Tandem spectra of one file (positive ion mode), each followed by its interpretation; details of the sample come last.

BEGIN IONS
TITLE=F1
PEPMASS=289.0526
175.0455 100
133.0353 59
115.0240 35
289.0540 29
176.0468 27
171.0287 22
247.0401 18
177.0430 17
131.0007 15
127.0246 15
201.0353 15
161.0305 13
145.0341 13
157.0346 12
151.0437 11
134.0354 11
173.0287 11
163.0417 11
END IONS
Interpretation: Mass differences fit C2H2O to 247.0401. Formula: undetermined. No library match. It comes off at 0.3 min.

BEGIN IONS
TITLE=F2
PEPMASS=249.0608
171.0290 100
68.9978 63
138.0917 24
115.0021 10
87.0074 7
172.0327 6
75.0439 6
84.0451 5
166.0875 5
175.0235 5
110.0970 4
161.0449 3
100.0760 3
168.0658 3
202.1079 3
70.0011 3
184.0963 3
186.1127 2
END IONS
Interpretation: Mass differences fit C6H12O6 to 68.9978. By mass alone: 115.0021 C4H3O4+, 87.0074 C3H3O3+, 84.0451 C4H6NO+, 75.0439 C3H7O2+. Candidate ion formulas, none certain: C10H9N4O4+ 0.09. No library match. It comes off at 0.3 min.

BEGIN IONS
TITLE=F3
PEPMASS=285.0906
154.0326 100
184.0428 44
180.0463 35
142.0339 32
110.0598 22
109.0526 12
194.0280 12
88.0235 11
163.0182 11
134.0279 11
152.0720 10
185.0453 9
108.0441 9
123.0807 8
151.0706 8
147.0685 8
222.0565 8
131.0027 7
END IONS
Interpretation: Mass differences fit C3H9NO2 to 194.0280. Candidate ion formulas, none certain: C12H17N2O4S+ 0.65. Top candidate: [M+H]+ of C12H16N2O4S. Under C12H17N2O4S+: assigned ions: 222.0565 C11H12NO2S+, 194.0280 C9H8NO2S+, 184.0428 C8H10NO2S+, 163.0182 C4H7N2O3S+, 154.0326 C7H8NOS+, 152.0720 C8H10NO2+, 151.0706 C4H11N2O4+, 134.0279 C4H8NO2S+, 110.0598 C6H8NO+, 108.0441 C6H6NO+. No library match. It comes off at 0.6 min.

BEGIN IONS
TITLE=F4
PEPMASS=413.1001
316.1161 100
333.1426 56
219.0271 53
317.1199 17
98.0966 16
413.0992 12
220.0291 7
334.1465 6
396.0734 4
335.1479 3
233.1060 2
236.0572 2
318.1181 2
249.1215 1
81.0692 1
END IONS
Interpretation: Mass differences fit SO3 to 333.1426. By mass alone: 98.0966 C6H12N+. Candidate ion formulas, none certain: C17H21N2O8S+ 0.37; C21H21N2O3S2+ 0.10. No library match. It comes off at 3.5 min.

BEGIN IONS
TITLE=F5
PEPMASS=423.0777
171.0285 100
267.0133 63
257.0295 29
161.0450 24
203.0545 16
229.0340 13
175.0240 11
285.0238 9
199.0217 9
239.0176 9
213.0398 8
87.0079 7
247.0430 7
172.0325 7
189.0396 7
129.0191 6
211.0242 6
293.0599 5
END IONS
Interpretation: Likely formula C15H18O14 ([M+H]+, ion C15H19O14+). (p = 0.82). It comes off at 0.4 min.
Assigned peaks: 285.0238 C11H9O9+ (loss of C4H10O5) | 257.0295 C10H9O8+ (loss of C5H10O6) | 247.0430 C9H11O8+ (loss of C6H8O6) | 239.0176 C10H7O7+ (loss of C5H12O7) | 229.0340 C9H9O7+ (loss of C6H10O7) | 213.0398 C9H9O6+ | 211.0242 C9H7O6+ | 203.0545 C8H11O6+ | 199.0217 C8H7O6+ | 189.0396 C7H9O6+ | 175.0240 C6H7O6+ | 171.0285 C7H7O5+ | 161.0450 C6H9O5+ | 129.0191 C5H5O4+ | 87.0079 C3H3O3+

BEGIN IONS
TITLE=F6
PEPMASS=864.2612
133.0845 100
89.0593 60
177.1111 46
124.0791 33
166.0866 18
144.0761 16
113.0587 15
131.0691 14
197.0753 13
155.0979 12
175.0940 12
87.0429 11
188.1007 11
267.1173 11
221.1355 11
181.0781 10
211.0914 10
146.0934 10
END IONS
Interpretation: By mass alone: 89.0593 C4H9O2+, 87.0429 C4H7O2+. Often a marker: 89.0593 (polyethylene glycol unit); isomers are possible. Formula: undetermined. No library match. It comes off at 5.5 min.

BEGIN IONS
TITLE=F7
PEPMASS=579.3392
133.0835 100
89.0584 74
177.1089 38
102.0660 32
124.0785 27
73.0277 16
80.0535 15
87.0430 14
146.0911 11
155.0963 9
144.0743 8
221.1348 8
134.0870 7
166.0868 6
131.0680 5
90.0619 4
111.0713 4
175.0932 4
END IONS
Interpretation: By mass alone: 146.0911 C5H12N3O2+, 89.0584 C4H9O2+, 87.0430 C4H7O2+, 73.0277 C3H5O2+. Often a marker: 89.0584 (polyethylene glycol unit); isomers are possible. Formula: undetermined. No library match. It comes off at 4.9 min.

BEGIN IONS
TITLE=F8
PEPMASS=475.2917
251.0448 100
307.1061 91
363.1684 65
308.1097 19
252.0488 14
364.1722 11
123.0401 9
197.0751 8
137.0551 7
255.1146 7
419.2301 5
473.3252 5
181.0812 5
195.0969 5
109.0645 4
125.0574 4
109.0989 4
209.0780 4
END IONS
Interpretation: [M+H]+ of C28H43O4P; best candidate, uncertain: bis(2,4-ditert-butylphenyl) hydrogen phosphate, CC(C)(C)c1ccc(OP(=O)(O)Oc2ccc(C(C)(C)C)cc2C(C)(C)C)c(C(C)(C)C)c1. Likely class: Organic phosphoric acids and derivatives. (p = 0.53). It comes off at 8.4 min.
Assigned peaks: 419.2301 C24H36O4P+ (loss of C4H8) | 363.1684 C20H28O4P+ (loss of C8H16) | 307.1061 C16H20O4P+ (loss of C12H24) | 251.0448 C12H12O4P+ | 109.0645 C7H9O+
Chance of each structure for C28H43O4P [M+H]+: bis(2,4-ditert-butylphenyl) hydrogen phosphate, CC(C)(C)c1ccc(OP(=O)(O)Oc2ccc(C(C)(C)C)cc2C(C)(C)C)c(C(C)(C)C)c1 0.53 | something else 0.47

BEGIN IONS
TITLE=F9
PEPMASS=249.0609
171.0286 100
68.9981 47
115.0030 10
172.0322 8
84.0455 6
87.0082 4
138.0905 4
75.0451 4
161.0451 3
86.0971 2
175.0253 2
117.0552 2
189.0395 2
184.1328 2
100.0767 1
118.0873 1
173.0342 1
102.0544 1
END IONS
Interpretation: Mass differences fit C6H12O6 to 68.9981. By mass alone: 115.0030 C4H3O4+, 84.0455 C4H6NO+. Candidate ion formulas, none certain: C10H9N4O4+ 0.12. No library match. It comes off at 0.3 min.

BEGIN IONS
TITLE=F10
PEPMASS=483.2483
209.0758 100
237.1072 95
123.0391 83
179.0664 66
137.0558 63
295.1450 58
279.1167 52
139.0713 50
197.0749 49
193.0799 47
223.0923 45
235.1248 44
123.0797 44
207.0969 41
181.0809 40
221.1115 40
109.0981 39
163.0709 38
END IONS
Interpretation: Candidate ion formulas, none certain: C27H35N2O6+ 0.10. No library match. It comes off at 7.9 min.

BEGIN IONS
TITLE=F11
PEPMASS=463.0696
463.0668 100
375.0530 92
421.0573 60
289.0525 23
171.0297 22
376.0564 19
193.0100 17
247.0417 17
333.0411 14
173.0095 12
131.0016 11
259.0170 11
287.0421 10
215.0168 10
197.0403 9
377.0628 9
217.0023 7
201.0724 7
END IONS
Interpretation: Mass differences fit C2H2O to 421.0573. Formula: undetermined. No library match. It comes off at 0.4 min.

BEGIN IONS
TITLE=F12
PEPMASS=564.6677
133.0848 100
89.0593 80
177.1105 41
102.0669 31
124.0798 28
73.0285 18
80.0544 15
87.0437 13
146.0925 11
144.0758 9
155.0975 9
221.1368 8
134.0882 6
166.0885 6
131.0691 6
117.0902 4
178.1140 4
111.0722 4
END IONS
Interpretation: By mass alone: 89.0593 C4H9O2+, 87.0437 C4H7O2+, 73.0285 C3H5O2+. Often a marker: 89.0593 (polyethylene glycol unit); isomers are possible. Formula: undetermined. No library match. It comes off at 4.9 min.

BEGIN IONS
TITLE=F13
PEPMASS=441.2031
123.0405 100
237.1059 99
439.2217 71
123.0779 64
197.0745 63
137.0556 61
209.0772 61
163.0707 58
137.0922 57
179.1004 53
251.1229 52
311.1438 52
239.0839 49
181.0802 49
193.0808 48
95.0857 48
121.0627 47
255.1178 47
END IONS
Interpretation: By mass alone: 95.0857 C7H11+. Formula: undetermined. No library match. It comes off at 8.0 min.

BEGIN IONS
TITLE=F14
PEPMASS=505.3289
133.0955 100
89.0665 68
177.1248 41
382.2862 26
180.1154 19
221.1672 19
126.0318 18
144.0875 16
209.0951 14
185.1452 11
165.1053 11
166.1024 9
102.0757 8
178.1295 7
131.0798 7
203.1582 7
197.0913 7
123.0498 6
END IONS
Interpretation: By mass alone: 133.0955 C5H13N2O2+, 131.0798 C5H11N2O2+. Formula: undetermined. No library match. It comes off at 4.5 min.

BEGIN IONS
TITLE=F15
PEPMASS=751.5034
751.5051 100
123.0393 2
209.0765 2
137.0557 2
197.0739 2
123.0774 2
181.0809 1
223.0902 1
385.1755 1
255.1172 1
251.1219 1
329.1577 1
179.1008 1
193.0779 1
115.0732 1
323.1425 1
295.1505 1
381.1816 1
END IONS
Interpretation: Candidate ion formulas, none certain: C41H72N2O8P+ 0.08. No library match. It comes off at 7.6 min.

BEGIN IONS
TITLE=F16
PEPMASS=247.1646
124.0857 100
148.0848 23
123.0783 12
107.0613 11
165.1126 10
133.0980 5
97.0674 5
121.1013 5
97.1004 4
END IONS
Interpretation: Best ion formula, uncertain: C12H19N6+. (p = 0.74). It comes off at 9.1 min.
Assigned peaks: 165.1126 C8H13N4+ (loss of C4H6N2) | 124.0857 C6H10N3+ (loss of C6H9N3) | 107.0613 C6H7N2+ (loss of C6H12N4) | 97.1004 C7H13+ (loss of C5H6N6)

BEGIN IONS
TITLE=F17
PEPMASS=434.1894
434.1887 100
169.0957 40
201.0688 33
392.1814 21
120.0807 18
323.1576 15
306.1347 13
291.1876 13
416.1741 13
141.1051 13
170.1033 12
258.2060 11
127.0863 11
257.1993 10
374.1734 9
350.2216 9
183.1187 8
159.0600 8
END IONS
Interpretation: Likely formula C17H31N5O4S2 ([M+H]+, ion C17H32N5O4S2+). A better scan would help confirm this. (p = 0.79). It comes off at 0.5 min.
Assigned peaks: 434.1887 precursor | 416.1741 C17H30N5O3S2+ (loss of H2O) | 392.1814 C15H30N5O3S2+ (loss of C2H2O) | 323.1576 C12H27N4O2S2+ (loss of C5H5NO2) | 291.1876 C12H27N4O2S+ (loss of C5H5NO2S) | 258.2060 C14H28NO3+ (loss of C3H4N4OS2) | 257.1993 C12H25N4O2+ (loss of C5H7NO2S2) | 170.1033 C6H12N5O+ | 159.0600 C6H11N2OS+ | 127.0863 C6H11N2O+ | 120.0807 C8H10N+

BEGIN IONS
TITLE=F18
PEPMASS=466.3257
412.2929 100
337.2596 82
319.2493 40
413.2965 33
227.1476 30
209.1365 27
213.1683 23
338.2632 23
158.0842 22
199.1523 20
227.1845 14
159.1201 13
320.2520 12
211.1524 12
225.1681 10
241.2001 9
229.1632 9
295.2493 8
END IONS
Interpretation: Best ion formula, uncertain: C23H49NO6P+. This spectrum alone may not be enough to confirm it. It comes off at 5.3 min.

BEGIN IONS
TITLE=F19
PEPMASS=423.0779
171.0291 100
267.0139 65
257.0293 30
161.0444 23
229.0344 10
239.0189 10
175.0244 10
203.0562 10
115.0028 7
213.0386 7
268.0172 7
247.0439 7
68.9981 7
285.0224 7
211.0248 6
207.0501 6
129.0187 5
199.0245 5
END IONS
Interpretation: Likely formula C15H18O14 ([M+H]+, ion C15H19O14+). (p = 0.82). It comes off at 0.4 min.
Assigned peaks: 285.0224 C11H9O9+ (loss of C4H10O5) | 257.0293 C10H9O8+ (loss of C5H10O6) | 247.0439 C9H11O8+ (loss of C6H8O6) | 239.0189 C10H7O7+ (loss of C5H12O7) | 229.0344 C9H9O7+ (loss of C6H10O7) | 213.0386 C9H9O6+ | 211.0248 C9H7O6+ | 207.0501 C7H11O7+ | 203.0562 C8H11O6+ | 199.0245 C8H7O6+ | 175.0244 C6H7O6+ | 171.0291 C7H7O5+ | 161.0444 C6H9O5+ | 129.0187 C5H5O4+ | 115.0028 C4H3O4+ | 68.9981 C3HO2+

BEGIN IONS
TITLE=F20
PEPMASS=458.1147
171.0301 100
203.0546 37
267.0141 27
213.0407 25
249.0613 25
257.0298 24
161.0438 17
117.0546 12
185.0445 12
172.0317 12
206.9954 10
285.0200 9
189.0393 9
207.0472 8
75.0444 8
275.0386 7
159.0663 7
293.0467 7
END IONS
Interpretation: By mass alone: 117.0546 C5H9O3+, 75.0444 C3H7O2+. Formula: undetermined. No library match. It comes off at 0.4 min.

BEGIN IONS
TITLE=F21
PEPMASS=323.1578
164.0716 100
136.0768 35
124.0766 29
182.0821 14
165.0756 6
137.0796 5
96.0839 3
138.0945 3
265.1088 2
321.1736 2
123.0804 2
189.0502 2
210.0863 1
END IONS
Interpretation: Best ion formula, uncertain: C16H23N2O5+. (p = 0.51). It comes off at 3.7 min.
Assigned peaks: 182.0821 C9H12NO3+ (loss of C7H11NO2) | 164.0716 C9H10NO2+ (loss of C7H13NO3) | 136.0768 C8H10NO+ (loss of C8H13NO4) | 124.0766 C7H10NO+ (loss of C9H13NO4)

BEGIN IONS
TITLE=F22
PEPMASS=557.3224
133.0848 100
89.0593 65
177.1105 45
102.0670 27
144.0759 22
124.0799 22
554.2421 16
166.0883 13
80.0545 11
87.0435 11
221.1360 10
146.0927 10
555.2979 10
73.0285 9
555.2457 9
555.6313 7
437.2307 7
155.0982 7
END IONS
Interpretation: By mass alone: 89.0593 C4H9O2+, 87.0435 C4H7O2+, 73.0285 C3H5O2+. Often a marker: 89.0593 (polyethylene glycol unit); isomers are possible. Formula: undetermined. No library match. It comes off at 4.9 min.

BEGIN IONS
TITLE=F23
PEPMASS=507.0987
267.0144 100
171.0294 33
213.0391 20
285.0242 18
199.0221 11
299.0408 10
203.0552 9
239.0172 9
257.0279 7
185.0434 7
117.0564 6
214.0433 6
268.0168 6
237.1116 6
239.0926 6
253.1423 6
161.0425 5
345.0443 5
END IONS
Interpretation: Likely formula C19H22O16 ([M+H]+, ion C19H23O16+). (p = 0.81). It comes off at 2.8 min.
Assigned peaks: 345.0443 C13H13O11+ (loss of C6H10O5) | 299.0408 C12H11O9+ | 285.0242 C11H9O9+ | 267.0144 C11H7O8+ | 257.0279 C10H9O8+ | 239.0926 C12H15O5+ | 239.0172 C10H7O7+ | 237.1116 C13H17O4+ | 213.0391 C9H9O6+ | 203.0552 C8H11O6+ | 199.0221 C8H7O6+ | 185.0434 C8H9O5+ | 171.0294 C7H7O5+

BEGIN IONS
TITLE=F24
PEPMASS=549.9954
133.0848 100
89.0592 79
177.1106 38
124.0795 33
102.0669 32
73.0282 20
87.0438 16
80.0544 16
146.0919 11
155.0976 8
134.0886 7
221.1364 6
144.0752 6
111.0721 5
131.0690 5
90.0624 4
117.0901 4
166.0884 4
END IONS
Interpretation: By mass alone: 144.0752 C5H10N3O2+, 89.0592 C4H9O2+, 87.0438 C4H7O2+, 73.0282 C3H5O2+. Often a marker: 89.0592 (polyethylene glycol unit); isomers are possible. Formula: undetermined. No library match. It comes off at 4.9 min.

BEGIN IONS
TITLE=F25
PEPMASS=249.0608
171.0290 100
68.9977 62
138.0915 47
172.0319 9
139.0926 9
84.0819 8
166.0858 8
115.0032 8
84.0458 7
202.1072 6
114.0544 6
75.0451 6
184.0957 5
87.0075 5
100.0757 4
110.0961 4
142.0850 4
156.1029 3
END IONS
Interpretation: Mass differences fit C6H12O6 to 68.9977. By mass alone: 87.0075 C3H3O3+, 84.0458 C4H6NO+, 75.0451 C3H7O2+. Formula: undetermined. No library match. It comes off at 0.3 min.

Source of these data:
Organism: Homo sapiens
Instrument: maXis
Preparation in this study: Dry fecal swabs extracted with 90% ethanol, resuspended in 50% methanol; internal standards sulfonamides; C18 reverse-phase UHPLC, Bruker maXis Impact HD, positive ESI.
Run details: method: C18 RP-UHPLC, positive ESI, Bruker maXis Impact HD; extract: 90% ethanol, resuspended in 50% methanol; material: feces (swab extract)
Data set: feeding study
Accession: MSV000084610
